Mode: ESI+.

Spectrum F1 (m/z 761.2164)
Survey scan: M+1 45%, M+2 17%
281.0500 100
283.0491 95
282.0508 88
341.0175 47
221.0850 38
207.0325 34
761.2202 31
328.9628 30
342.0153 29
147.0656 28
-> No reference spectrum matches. No confident formula. By mass alone: 147.0656 C6H11O4+. Retention time: 16.4 min. Collision energy 15.

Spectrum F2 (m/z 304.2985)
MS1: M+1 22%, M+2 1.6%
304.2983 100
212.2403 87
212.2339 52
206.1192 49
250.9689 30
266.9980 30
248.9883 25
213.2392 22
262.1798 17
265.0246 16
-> Best ion formula, uncertain: C21H38N+. This scan alone may not settle the call. Some main peaks are unassigned, so the spectrum may be mixed. Retention time: 16.4 min. Collision energy 15.

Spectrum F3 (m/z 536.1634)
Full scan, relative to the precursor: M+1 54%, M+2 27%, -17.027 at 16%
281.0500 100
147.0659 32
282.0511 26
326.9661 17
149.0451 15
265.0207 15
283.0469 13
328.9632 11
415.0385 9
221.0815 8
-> Likely siloxane background ion. Retention time: 16.5 min. Collision energy 15.

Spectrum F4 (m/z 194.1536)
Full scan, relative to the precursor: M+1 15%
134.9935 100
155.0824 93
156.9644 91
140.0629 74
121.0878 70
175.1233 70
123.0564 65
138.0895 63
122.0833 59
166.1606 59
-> Best ion formula, uncertain: C12H20NO+. This scan alone may not settle the call. Some main peaks are unassigned, so the spectrum may be mixed. Retention time: 16.5 min. Collision energy 15.

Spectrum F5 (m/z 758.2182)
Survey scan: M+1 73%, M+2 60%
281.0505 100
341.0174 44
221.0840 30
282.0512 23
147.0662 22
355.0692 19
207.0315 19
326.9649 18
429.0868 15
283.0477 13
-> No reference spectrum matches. No confident formula. By mass alone: 147.0662 C7H7N4+. Retention time: 16.6 min. Collision energy 15.

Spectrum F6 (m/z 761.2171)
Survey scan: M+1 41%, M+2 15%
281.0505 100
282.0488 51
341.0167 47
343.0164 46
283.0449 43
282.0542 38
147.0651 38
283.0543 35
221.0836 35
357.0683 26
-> Likely siloxane background ion. This scan alone may not settle the call. Retention time: 16.6 min. Collision energy 15.

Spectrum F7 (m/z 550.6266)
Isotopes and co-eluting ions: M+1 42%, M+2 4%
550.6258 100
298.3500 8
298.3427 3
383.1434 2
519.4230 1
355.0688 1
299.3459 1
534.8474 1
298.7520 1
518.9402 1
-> Best ion formula, uncertain: C38H80N+. Retention time: 16.6 min. Collision energy 15.

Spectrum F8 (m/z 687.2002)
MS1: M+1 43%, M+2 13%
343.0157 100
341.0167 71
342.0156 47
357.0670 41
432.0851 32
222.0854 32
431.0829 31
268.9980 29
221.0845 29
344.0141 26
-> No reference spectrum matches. No confident formula. Retention time: 16.7 min. Collision energy 15.

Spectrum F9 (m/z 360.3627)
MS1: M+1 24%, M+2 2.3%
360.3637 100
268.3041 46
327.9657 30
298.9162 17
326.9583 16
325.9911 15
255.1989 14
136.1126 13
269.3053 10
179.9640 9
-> Ion formula C25H46N+; adduct and structure open. This scan alone may not settle the call. Retention time: 16.7 min. Collision energy 15.

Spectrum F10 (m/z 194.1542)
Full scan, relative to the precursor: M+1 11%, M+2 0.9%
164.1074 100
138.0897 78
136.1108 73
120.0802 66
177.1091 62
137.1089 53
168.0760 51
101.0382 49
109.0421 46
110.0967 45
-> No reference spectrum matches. No confident formula. By mass alone: 164.1074 C10H14NO+, 110.0967 C7H12N+. Retention time: 16.8 min. Collision energy 15.

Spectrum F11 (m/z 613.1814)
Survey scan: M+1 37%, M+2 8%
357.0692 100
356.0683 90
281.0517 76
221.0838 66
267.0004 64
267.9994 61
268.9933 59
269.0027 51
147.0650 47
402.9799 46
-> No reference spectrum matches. No confident formula. By mass alone: 147.0650 C6H11O4+. Retention time: 16.8 min. Collision energy 15.

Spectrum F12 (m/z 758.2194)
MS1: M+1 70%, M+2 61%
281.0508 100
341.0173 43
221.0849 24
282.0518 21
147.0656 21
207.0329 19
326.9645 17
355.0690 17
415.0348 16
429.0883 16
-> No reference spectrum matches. No confident formula. By mass alone: 147.0656 C6H11O4+. Retention time: 16.9 min. Collision energy 15.

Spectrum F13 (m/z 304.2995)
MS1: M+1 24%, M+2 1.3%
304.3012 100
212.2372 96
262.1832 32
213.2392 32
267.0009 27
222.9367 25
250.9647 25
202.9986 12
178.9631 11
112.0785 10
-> Ion formula C21H38N+; adduct and structure open. This scan alone may not settle the call. Retention time: 16.9 min. Collision energy 15.

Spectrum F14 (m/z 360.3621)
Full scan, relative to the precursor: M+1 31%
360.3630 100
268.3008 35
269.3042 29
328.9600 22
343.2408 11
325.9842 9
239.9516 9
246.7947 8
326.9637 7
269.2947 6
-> Best ion formula, uncertain: C25H46N+. This scan alone may not settle the call. Retention time: 17.0 min. Collision energy 15.

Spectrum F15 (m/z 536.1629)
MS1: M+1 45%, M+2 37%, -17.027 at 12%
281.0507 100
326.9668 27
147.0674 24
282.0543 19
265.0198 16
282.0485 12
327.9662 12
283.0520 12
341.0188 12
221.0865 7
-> Likely siloxane background ion. Retention time: 17.0 min. Collision energy 15.

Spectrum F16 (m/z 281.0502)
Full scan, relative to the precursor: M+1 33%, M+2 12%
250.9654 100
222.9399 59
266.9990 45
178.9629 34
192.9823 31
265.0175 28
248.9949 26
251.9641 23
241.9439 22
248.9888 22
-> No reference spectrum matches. No confident formula. Retention time: 17.1 min. Collision energy 15.

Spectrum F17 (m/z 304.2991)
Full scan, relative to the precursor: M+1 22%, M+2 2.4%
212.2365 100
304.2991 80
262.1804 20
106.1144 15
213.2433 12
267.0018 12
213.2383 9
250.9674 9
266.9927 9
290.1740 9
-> [M]+ of C21H38N; a weak lead is Benzododecinium, CCCCCCCCCCCC[N+](C)(C)Cc1ccccc1 or something close to it. Retention time: 17.2 min. Collision energy 15.
Possible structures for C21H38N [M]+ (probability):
Benzododecinium, CCCCCCCCCCCC[N+](C)(C)Cc1ccccc1, p=38%
other, p=62%
Peaks:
304.2991 = precursor
212.2365 = C14H30N+ loss of C7H8

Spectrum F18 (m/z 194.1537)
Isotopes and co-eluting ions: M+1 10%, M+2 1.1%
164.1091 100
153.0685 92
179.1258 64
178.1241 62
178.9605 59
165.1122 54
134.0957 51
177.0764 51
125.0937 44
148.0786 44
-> Ion formula C12H20NO+; adduct and structure open. This scan alone may not settle the call. Some main peaks are unassigned, so the spectrum may be mixed. Retention time: 17.3 min. Collision energy 15.

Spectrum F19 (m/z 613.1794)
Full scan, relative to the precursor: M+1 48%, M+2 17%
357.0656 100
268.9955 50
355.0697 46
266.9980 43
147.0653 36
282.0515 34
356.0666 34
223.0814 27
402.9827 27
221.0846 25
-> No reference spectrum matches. No confident formula. By mass alone: 147.0653 C6H11O4+. Retention time: 17.4 min. Collision energy 15.

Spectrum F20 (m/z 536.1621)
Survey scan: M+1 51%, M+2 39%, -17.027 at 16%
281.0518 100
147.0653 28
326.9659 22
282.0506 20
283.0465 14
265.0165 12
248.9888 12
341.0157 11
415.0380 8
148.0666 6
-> Likely siloxane background ion. Retention time: 17.4 min. Collision energy 15.

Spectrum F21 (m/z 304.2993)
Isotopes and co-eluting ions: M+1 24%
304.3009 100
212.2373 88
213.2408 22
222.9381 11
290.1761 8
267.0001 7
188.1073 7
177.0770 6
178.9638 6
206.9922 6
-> [M]+ of C21H38N; a weak lead is Benzododecinium, CCCCCCCCCCCC[N+](C)(C)Cc1ccccc1 or something close to it. This scan alone may not settle the call. Retention time: 17.4 min. Collision energy 15.
Possible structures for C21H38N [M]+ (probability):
Benzododecinium, CCCCCCCCCCCC[N+](C)(C)Cc1ccccc1, p=54%
other, p=46%
Peaks:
304.3009 = precursor
212.2373 = C14H30N+ loss of C7H8

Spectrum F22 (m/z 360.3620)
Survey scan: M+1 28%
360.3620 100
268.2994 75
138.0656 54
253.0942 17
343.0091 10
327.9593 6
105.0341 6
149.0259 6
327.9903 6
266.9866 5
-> Ion formula C25H46N+; adduct and structure open. This scan alone may not settle the call. Retention time: 17.5 min. Collision energy 15.

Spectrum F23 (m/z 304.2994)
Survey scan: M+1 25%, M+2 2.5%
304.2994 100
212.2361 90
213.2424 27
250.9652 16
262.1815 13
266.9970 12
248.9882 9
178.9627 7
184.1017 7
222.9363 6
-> Ion formula C21H38N+; adduct and structure open. This scan alone may not settle the call. Retention time: 17.7 min. Collision energy 15.

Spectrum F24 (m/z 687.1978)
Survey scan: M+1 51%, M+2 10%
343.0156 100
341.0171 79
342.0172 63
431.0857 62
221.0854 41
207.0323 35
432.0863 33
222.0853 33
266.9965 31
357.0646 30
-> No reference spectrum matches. No confident formula. Retention time: 17.8 min. Collision energy 15.

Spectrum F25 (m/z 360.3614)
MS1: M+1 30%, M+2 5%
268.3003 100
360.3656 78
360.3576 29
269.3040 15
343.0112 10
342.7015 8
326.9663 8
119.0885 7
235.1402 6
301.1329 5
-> [M]+ of C25H46N; a weak lead is Cetalkonium, CCCCCCCCCCCCCCCC[N+](C)(C)Cc1ccccc1 or something close to it. Class: Benzene and substituted derivatives. Retention time: 17.8 min. Collision energy 15.
Possible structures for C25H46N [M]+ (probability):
Cetalkonium, CCCCCCCCCCCCCCCC[N+](C)(C)Cc1ccccc1, p=58%
other, p=42%
Peaks:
360.3656 = precursor
268.3003 = C18H38N+ loss of C7H8

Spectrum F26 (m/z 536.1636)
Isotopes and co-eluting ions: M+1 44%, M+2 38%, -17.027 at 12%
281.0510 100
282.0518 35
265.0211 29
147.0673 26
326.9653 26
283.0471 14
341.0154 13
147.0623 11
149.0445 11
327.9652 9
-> Likely siloxane background ion. Retention time: 17.9 min. Collision energy 15.

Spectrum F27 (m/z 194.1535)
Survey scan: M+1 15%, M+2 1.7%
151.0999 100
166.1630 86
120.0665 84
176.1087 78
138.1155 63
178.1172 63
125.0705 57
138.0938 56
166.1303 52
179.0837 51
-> Ion formula C12H20NO+; adduct and structure open. This scan alone may not settle the call. Some main peaks are unassigned, so the spectrum may be mixed. Retention time: 17.9 min. Collision energy 15.

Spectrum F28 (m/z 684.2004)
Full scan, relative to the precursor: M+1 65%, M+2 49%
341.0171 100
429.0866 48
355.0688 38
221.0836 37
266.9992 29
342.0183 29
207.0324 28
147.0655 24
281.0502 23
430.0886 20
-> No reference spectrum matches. No confident formula. By mass alone: 147.0655 C6H11O4+. Retention time: 18.0 min. Collision energy 15.

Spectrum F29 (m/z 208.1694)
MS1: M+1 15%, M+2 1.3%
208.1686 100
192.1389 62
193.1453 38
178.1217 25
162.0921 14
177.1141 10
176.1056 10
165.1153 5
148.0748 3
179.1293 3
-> Best ion formula, uncertain: C13H22NO+. Retention time: 18.2 min. Collision energy 15.
Possible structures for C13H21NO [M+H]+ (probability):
CC(C)(C)c1ccc(O)c(C(C)(C)C)n1 (in silico), p=13%
other, p=87%
Peaks:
208.1686 = precursor
193.1453 = C12H19NO+•
192.1389 = C12H18NO+ loss of CH4

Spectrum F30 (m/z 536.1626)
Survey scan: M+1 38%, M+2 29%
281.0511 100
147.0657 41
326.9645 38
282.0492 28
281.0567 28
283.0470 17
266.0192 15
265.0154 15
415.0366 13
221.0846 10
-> Likely siloxane background ion. Retention time: 18.2 min. Collision energy 15.

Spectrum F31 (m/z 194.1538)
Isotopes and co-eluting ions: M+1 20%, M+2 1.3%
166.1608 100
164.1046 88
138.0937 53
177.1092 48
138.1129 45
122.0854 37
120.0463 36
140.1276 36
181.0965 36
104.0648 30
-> Best ion formula, uncertain: C12H20NO+. This scan alone may not settle the call. Some main peaks are unassigned, so the spectrum may be mixed. Retention time: 18.2 min. Collision energy 15.

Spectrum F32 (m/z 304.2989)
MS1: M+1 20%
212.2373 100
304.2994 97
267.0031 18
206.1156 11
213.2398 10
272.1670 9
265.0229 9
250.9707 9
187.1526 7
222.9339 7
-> [M]+ of C21H38N; a weak lead is Benzododecinium, CCCCCCCCCCCC[N+](C)(C)Cc1ccccc1 or something close to it. Retention time: 18.2 min. Collision energy 15.
Possible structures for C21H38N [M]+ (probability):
Benzododecinium, CCCCCCCCCCCC[N+](C)(C)Cc1ccccc1, p=38%
other, p=62%
Peaks:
304.2994 = precursor
212.2373 = C14H30N+ loss of C7H8

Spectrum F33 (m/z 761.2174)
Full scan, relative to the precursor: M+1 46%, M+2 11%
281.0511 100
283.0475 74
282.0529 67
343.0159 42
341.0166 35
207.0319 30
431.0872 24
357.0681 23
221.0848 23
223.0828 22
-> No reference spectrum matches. No confident formula. Retention time: 18.3 min. Collision energy 15.

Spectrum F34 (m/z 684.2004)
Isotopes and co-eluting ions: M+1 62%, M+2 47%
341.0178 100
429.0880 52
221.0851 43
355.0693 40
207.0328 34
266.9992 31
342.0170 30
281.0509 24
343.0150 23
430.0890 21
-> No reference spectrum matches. No confident formula. Retention time: 18.3 min. Collision energy 15.

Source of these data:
Mass spectrometer: Waters SYNAPT G2-S
